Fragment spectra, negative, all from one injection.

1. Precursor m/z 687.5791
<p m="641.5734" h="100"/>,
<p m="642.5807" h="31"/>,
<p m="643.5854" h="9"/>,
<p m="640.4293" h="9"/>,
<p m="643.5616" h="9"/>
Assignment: Reads as inorganic or metal-containing ion. It comes off at 662 s.

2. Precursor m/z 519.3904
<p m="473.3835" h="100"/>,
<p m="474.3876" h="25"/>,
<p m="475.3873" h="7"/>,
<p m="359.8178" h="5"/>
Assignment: Tentative composition C28H55O8-. It comes off at 663 s.
Peaks:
- 473.3835 C27H53O6- (loss of CH2O2)

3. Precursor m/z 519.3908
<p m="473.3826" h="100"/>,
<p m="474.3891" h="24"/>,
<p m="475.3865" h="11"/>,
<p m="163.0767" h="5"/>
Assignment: Tentative composition C28H55O8-. This scan alone may not settle the call. It comes off at 664 s.

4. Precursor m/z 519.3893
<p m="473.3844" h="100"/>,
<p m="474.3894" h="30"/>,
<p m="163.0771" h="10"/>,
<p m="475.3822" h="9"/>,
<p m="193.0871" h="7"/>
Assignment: Tentative composition C28H55O8-. It comes off at 666 s.
Peaks:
- 163.0771 C10H11O2-
- 193.0871 C11H13O3-
- 473.3844 C27H53O6- (loss of CH2O2)

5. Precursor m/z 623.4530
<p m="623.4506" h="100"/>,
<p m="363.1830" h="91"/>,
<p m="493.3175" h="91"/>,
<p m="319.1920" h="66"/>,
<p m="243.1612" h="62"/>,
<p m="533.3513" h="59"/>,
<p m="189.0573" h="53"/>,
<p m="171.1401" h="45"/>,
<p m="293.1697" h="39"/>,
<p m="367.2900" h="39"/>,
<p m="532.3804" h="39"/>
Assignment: Tentative composition C36H63O8-. This scan alone may not settle the call. It comes off at 667 s.

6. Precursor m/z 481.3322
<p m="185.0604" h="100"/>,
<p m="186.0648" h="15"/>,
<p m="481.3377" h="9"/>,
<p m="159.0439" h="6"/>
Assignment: C31H45O4-; most likely C31H46O4 as [M-H]-. No structure assigned. Likely class: Prenol lipids. It comes off at 673 s.
Possible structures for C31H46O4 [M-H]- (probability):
- CC1=C(C=CC(C)(CCCC(C)CCCC(C)CCCC(C)C)OO)C(=O)c2ccccc2C1=O: 0.40
- not listed: 0.60
Peaks:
- 185.0604 C12H9O2-
- 481.3377 C31H45O4- precursor

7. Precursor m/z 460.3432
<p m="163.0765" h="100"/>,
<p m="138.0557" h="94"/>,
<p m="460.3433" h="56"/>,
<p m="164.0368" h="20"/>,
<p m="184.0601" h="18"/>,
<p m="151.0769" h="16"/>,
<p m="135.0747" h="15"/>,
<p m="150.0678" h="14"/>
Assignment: Tentative composition C28H46NO4-. It comes off at 675 s.
Possible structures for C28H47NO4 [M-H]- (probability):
- CC(=CCOC(=O)CCC1=C(C)C(O)=NC1=O)CCCC(C)CCCC(C)CCCC(C)C: 0.26
- not listed: 0.74
Peaks:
- 138.0557 C7H8NO2-
- 150.0678 C9H10O2-•
- 151.0769 C9H11O2-
- 163.0765 C10H11O2-
- 460.3433 C28H46NO4- precursor

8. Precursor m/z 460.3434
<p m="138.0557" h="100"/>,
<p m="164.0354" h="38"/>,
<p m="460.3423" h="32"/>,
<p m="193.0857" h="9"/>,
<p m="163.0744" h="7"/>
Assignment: Tentative composition C28H46NO4-. It comes off at 677 s.
Peaks:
- 138.0557 C7H8NO2-
- 164.0354 C8H6NO3-
- 460.3423 C28H46NO4- precursor

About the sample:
Sample origin: Asparagopsis taxiformis
Mass spectrometer: Bruker timsTOF
Study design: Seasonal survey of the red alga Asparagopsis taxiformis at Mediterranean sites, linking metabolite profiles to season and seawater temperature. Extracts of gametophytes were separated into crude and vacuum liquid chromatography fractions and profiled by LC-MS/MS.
This injection: material: gametophyte thalli; time: Fall; sampling year: 2021; sample source: sample
Project: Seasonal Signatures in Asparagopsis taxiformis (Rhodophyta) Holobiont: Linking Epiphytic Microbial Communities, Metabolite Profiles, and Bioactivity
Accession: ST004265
